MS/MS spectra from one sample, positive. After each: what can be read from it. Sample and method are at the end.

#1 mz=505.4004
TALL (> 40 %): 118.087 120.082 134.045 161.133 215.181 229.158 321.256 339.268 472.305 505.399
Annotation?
Composition C30H53N2O4+; not identified further. This scan alone may not settle the call. Elutes at 5.3 min.

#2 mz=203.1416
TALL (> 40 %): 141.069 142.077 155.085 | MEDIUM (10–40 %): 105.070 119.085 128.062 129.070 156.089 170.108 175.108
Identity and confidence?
Ion C14H19O+, likely [M+H]+ of C14H18O; structure open. Elutes at 4.4 min.
Peak assignments: m/z 170.108 C13H14+•; m/z 155.085 C12H11+ loss of C2H8O; m/z 141.069 C11H9+ loss of C3H10O; m/z 129.070 C10H9+ loss of C4H10O; m/z 128.062 C10H8+•; m/z 119.085 C9H11+ loss of C5H8O; m/z 105.070 C8H9+ loss of C6H10O

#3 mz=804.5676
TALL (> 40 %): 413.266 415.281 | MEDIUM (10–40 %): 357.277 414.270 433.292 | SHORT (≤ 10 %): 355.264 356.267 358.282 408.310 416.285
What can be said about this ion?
Best ion formula, uncertain: C39H82NO15+. This spectrum alone may not be enough to confirm it. Elutes at 6.0 min.

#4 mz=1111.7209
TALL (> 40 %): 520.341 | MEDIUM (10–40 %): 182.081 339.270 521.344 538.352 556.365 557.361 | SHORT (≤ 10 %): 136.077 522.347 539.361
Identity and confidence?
Composition C66H99N2O12+; not identified further. Much of the strong signal is not assigned to this ion. Elutes at 5.7 min.

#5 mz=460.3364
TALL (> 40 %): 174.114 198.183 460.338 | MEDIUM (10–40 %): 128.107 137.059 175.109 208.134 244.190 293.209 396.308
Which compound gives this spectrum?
By mass alone: 128.107 C7H14NO+. Elutes at 4.5 min.

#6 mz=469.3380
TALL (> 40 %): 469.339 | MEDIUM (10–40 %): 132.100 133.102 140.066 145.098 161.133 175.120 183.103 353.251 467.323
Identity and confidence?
No annotation. Elutes at 4.7 min.

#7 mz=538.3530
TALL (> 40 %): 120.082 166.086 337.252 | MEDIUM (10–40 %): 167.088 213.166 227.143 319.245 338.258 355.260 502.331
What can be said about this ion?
Ion C33H48NO5+, likely [M+H]+ of C33H47NO5; structure open. This scan alone may not settle the call. Elutes at 6.1 min.
Peak assignments: m/z 502.331 C33H44NO3+ loss of 2 H2O; m/z 337.252 C24H33O+; m/z 227.143 C16H19O+; m/z 166.086 C9H12NO2+

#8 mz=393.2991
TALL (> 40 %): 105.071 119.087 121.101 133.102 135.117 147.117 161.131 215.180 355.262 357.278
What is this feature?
[M+H]+ of C24H40O4; a weak lead is Deoxycholic acid, CC(CCC(=O)O)C1CCC2C3CCC4CC(O)CCC4(C)C3CC(O)C12C or something close to it. Elutes at 5.8 min.
Peak assignments: m/z 357.278 C24H37O2+ loss of 2 H2O; m/z 215.180 C16H23+; m/z 147.117 C11H15+; m/z 135.117 C10H15+; m/z 133.102 C10H13+; m/z 121.101 C9H13+; m/z 105.071 C8H9+
Chance of each structure for C24H40O4 [M+H]+: Deoxycholic acid, CC(CCC(=O)O)C1CCC2C3CCC4CC(O)CCC4(C)C3CC(O)C12C 35%; Hyodeoxycholic acid, CC(CCC(=O)O)C1CCC2C3CC(O)C4CC(O)CCC4(C)C3CCC12C 11%; ChenoDeoxyCholic acid, CC(CCC(=O)O)C1CCC2C3C(O)CC4CC(O)CCC4(C)C3CCC12C 11%; CC(CCC(=O)O)C1CCC2C3CCC4CC(O)CCC4(C)C3C(O)CC12C 4%; other 39%

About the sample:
Organism or sample type: Mus musculus
MS platform: impact
Extract: methanol-water (1:1)
Material: caecum tissue
Method: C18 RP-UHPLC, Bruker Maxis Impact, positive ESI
Health: healthy
Project: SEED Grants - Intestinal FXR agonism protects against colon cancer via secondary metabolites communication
